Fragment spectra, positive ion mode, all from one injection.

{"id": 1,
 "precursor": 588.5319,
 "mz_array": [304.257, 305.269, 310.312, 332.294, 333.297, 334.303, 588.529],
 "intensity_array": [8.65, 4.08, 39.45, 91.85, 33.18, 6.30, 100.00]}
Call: Ion formula C36H71NNaO3+; adduct and structure open. Another ion of the same compound would help confirm this. Retention 640 s.

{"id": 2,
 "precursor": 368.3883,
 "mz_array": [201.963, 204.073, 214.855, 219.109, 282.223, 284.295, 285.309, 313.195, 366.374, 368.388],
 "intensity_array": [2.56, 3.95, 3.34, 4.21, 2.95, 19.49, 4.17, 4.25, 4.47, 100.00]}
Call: Ion formula C24H50NO+; adduct and structure open. Retention 632 s.

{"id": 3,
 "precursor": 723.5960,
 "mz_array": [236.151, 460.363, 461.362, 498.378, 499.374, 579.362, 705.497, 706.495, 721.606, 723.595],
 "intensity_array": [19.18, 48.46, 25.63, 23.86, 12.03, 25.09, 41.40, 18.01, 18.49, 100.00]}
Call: Ion formula probably C43H80NO7+. The selected precursor is its M+1 isotope peak. Retention 642 s.

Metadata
Acquired on: maXis
Method: C18 reversed phase, ESI, maXis Q-TOF
Run type: blank
Title: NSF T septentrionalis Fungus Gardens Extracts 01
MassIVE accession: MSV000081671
